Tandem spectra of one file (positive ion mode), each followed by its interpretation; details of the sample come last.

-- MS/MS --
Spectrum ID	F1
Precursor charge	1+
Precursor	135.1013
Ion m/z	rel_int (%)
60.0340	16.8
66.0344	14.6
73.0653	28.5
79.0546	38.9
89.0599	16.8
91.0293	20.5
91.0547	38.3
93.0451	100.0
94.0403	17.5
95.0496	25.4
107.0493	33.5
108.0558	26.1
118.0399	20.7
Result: Composition C6H15O3+; not identified further. RT 336 s.

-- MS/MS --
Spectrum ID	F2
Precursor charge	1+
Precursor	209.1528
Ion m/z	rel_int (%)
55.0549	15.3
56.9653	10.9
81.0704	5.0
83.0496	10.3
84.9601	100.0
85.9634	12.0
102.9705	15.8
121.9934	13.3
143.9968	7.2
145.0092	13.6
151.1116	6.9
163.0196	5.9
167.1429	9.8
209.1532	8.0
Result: Tentative composition C13H21O2+. Some main peaks are unassigned, so the spectrum may be mixed. RT 388 s.

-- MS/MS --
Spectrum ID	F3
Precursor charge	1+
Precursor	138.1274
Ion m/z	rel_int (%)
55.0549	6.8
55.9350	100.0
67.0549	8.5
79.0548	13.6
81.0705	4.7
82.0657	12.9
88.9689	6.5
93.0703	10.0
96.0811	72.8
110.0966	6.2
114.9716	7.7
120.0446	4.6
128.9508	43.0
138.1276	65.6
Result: Composition C9H16N+; not identified further. Possibly formed in the source. RT 353 s.

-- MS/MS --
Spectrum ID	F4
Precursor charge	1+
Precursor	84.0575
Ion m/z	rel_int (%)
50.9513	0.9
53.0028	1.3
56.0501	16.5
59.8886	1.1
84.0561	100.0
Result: Tentative composition C3H6N3+. RT 361 s.

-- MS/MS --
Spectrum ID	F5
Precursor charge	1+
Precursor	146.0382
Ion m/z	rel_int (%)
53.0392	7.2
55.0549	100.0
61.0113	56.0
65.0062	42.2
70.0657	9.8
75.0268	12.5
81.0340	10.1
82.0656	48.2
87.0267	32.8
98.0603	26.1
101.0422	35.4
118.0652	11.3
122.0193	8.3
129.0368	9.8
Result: Low-mass fragments fit 98.0603 C5H8NO+, 82.0656 C5H8N+, 81.0340 C5H5O+, 70.0657 C4H8N+, 55.0549 C4H7+, 53.0392 C4H5+. RT 384 s.

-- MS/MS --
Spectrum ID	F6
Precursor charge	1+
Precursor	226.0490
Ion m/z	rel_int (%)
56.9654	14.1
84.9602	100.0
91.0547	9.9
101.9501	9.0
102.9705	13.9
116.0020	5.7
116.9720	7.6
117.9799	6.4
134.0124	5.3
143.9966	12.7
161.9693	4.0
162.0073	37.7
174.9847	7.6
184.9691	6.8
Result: Reads as inorganic or metal-containing ion. RT 384 s.

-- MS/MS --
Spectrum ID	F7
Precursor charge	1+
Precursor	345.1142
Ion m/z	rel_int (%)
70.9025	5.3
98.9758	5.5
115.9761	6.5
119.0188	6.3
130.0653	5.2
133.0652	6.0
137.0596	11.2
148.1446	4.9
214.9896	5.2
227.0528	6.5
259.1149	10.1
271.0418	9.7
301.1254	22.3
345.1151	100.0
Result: Precursor loses CO2 to 301.1254, C3H2O3 to 259.1149. Low-mass fragments fit 130.0653 C9H8N+. Often a marker: 130.0653 (indole methylene); isomers are possible. RT 405 s.

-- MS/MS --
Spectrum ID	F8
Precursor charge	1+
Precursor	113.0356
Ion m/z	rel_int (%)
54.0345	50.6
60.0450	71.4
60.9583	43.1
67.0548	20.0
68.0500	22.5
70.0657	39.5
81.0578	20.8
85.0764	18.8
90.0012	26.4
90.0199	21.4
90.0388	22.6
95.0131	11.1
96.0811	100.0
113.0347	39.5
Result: Ion C4H5N2O2+, likely [M+H]+ of C4H4N2O2; structure open. Some main peaks are unassigned, so the spectrum may be mixed. RT 413 s.

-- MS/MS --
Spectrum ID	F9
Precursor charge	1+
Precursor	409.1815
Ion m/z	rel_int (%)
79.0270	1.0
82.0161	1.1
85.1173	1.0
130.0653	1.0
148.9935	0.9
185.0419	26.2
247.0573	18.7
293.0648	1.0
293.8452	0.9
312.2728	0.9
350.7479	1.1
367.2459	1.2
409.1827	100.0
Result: Tentative composition C19H30NaO8+. A better scan would help confirm this. RT 375 s.
Annotated peaks: 409.1827: precursor; 247.0573: C11H12NaO5+ (loss of C8H18O3); 185.0419: C6H10NaO5+

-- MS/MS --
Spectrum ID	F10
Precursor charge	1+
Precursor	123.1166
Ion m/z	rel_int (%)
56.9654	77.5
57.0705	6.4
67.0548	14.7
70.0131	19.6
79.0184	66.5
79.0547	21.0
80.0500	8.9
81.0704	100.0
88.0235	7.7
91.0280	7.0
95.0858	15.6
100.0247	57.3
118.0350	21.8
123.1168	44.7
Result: Composition C9H15+; not identified further. Some main peaks are unassigned, so the spectrum may be mixed. RT 412 s.

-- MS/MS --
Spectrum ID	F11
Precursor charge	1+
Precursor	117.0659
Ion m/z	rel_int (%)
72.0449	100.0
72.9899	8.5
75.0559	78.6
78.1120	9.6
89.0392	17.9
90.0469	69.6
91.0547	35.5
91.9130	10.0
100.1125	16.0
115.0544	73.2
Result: Precursor loses C2H2O to 75.0559, CH3NO to 72.0449. Low-mass fragments fit 75.0559 C2H7N2O+, 72.0449 C3H6NO+. RT 373 s.

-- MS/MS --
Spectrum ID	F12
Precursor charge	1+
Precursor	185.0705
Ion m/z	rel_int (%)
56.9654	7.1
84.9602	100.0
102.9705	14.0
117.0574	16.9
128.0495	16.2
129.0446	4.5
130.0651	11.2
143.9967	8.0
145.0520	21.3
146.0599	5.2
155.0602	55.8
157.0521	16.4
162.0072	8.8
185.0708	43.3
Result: Precursor loses CH2O to 155.0602. Low-mass fragments fit 130.0651 C9H8N+, 128.0495 C9H6N+. RT 404 s.

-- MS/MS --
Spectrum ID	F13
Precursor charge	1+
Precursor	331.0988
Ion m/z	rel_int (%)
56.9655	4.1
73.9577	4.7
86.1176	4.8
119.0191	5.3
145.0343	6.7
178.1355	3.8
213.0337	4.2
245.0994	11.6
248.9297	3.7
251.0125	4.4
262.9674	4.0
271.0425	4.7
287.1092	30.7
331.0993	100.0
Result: Tentative composition C12H20NaO9+. A better scan would help confirm this. RT 346 s.

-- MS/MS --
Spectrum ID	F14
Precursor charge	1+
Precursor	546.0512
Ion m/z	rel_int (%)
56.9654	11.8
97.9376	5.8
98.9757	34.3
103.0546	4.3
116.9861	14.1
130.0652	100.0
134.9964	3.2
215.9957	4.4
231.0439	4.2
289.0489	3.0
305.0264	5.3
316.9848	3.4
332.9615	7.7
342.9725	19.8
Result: Tentative formulas, best first: C15H22N3O15P2+ 0.33. Low-mass fragments fit 130.0652 C9H8N+. Often a marker: 130.0652 (indole methylene); isomers are possible. RT 370 s.

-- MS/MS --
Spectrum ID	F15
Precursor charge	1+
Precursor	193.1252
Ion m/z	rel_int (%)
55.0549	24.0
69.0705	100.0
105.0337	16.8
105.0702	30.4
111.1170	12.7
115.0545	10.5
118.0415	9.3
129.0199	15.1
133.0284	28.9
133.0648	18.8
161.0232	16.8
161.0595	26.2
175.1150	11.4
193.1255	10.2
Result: Tentative composition C9H21O2S+. The call may need more than this one scan. RT 372 s.

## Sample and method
Species: Arabidopsis thaliana
Mass spectrometer: Q Exactive
Preparation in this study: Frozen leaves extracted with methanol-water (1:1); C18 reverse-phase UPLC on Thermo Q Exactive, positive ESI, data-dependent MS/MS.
Extract: methanol-water (1:1)
Time: 1 h after wounding
Genotype: wild type (Col)
Material: leaves
Setting: far-red enriched light
Treatment: wounding
Method: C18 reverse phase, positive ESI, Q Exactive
Data set: Athaliana WT mutant 0-6h positive mode
